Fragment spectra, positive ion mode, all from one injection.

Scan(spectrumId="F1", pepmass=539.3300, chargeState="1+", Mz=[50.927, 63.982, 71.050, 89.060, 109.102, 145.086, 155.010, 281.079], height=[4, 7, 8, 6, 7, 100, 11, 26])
Candidate ion formulas, none certain: C26H48N2NaO8+ (score 0.15, explains 85%). Low-mass fragments fit 145.086 C7H13O3+, 109.102 C8H13+, 89.060 C4H9O2+, 71.050 C4H7O+. RT = 484 s

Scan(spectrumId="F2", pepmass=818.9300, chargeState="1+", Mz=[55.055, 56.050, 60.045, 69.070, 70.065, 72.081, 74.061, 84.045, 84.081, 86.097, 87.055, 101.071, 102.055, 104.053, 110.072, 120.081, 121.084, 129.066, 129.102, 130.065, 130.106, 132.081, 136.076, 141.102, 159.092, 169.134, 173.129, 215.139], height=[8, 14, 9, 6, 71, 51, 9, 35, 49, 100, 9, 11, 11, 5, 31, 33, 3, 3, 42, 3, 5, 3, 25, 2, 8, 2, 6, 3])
Low-mass fragments fit 173.129 C8H17N2O2+, 159.092 C10H11N2+, 136.076 C8H10NO+, 129.102 C6H13N2O+, 120.081 C8H10N+, 110.072 C5H8N3+, 102.055 C4H8NO2+, 101.071 C4H9N2O+, 87.055 C3H7N2O+, 86.097 C5H12N+, 84.081 C5H10N+, 84.045 C4H6NO+, 74.061 C3H8NO+, 72.081 C4H10N+, 70.065 C4H8N+, 69.070 C5H9+, 60.045 C2H6NO+, 56.050 C3H6N+, 55.055 C4H7+. RT = 270 s

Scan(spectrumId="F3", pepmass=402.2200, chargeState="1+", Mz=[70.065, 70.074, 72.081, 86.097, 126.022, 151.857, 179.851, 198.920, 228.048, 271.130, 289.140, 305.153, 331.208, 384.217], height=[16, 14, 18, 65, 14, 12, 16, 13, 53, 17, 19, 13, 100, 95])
Low-mass fragments fit 86.097 C5H12N+, 72.081 C4H10N+, 70.065 C4H8N+. RT = 246 s

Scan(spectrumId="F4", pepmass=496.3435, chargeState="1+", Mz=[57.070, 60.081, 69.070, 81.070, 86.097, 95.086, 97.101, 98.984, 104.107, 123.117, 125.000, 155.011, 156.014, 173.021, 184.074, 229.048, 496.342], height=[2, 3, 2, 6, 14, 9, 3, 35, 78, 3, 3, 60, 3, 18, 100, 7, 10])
Candidate ion formulas, none certain: C26H51NNaO4S+ (score 0.21, explains 93%). Low-mass fragments fit 104.107 C5H14NO+, 95.086 C7H11+, 86.097 C5H12N+, 81.070 C6H9+. RT = 429 s

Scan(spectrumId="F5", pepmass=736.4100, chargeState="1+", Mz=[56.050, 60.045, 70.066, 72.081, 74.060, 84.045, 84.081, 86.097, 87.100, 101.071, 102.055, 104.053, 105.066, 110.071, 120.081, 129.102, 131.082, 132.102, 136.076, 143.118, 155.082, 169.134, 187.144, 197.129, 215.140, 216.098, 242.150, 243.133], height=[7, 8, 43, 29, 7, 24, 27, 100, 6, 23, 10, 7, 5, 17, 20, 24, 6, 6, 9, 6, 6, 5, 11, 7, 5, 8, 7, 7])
Low-mass fragments fit 169.134 C9H17N2O+, 155.082 C7H11N2O2+, 143.118 C7H15N2O+, 136.076 C8H10NO+, 132.102 C6H14NO2+, 131.082 C5H11N2O2+, 129.102 C6H13N2O+, 120.081 C8H10N+, 110.071 C5H8N3+, 105.066 C3H9N2O2+, 102.055 C4H8NO2+, 101.071 C4H9N2O+, 86.097 C5H12N+, 84.081 C5H10N+, 84.045 C4H6NO+, 74.060 C3H8NO+, 72.081 C4H10N+, 70.066 C4H8N+, 60.045 C2H6NO+, 56.050 C3H6N+. RT = 229 s

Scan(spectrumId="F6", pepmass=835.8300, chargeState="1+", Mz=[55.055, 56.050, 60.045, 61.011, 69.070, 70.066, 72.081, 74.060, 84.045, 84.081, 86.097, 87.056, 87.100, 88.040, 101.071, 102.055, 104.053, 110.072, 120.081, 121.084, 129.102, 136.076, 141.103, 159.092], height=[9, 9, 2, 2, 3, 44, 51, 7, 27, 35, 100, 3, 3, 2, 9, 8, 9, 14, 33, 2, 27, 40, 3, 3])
Low-mass fragments fit 136.076 C8H10NO+, 129.102 C6H13N2O+, 120.081 C8H10N+, 110.072 C5H8N3+, 102.055 C4H8NO2+, 101.071 C4H9N2O+, 86.097 C5H12N+, 84.081 C5H10N+, 84.045 C4H6NO+, 74.060 C3H8NO+, 72.081 C4H10N+, 70.066 C4H8N+, 56.050 C3H6N+, 55.055 C4H7+. RT = 295 s

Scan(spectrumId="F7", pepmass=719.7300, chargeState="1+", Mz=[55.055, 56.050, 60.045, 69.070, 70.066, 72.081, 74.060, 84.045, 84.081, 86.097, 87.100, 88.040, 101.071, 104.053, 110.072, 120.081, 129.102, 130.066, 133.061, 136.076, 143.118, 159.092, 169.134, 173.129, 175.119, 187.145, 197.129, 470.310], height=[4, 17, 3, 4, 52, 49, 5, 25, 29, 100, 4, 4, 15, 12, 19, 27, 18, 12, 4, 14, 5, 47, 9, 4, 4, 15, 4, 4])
Low-mass fragments fit 169.134 C9H17N2O+, 159.092 C10H11N2+, 143.118 C7H15N2O+, 136.076 C8H10NO+, 130.066 C9H8N+, 129.102 C6H13N2O+, 120.081 C8H10N+, 110.072 C5H8N3+, 101.071 C4H9N2O+, 86.097 C5H12N+, 84.081 C5H10N+, 84.045 C4H6NO+, 74.060 C3H8NO+, 72.081 C4H10N+, 70.066 C4H8N+, 56.050 C3H6N+. RT = 299 s

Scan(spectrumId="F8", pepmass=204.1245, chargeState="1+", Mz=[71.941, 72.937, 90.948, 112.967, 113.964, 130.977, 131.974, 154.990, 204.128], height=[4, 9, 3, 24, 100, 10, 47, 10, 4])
Ion formula probably C10H14N5+. Another ion of the same compound would help confirm this. Some main peaks are unassigned, so the spectrum may be mixed. RT = 708 s

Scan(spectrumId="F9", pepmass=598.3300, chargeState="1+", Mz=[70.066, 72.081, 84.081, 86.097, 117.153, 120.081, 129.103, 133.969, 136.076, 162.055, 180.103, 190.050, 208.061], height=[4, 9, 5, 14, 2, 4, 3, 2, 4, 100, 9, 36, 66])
Low-mass fragments fit 86.097 C5H12N+, 72.081 C4H10N+. RT = 317 s

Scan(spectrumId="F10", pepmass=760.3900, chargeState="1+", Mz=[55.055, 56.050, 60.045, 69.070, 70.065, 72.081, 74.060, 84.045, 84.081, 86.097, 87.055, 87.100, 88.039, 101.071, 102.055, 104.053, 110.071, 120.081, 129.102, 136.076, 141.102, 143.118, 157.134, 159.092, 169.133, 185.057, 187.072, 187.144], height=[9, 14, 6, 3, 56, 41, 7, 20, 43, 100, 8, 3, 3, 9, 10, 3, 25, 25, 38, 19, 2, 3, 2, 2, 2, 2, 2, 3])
Low-mass fragments fit 136.076 C8H10NO+, 129.102 C6H13N2O+, 120.081 C8H10N+, 110.071 C5H8N3+, 102.055 C4H8NO2+, 101.071 C4H9N2O+, 87.055 C3H7N2O+, 86.097 C5H12N+, 84.081 C5H10N+, 84.045 C4H6NO+, 74.060 C3H8NO+, 72.081 C4H10N+, 70.065 C4H8N+, 60.045 C2H6NO+, 56.050 C3H6N+, 55.055 C4H7+. RT = 260 s

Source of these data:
Source: Mus musculus
MS platform: Q Exactive
Sample metadata: material: caecum; method: reverse phase C18, positive ESI, Q Exactive; extract: methanol-water (1:1)
Project: ABX 3D Mouse Plates 1-16
Keywords: 3DMouse
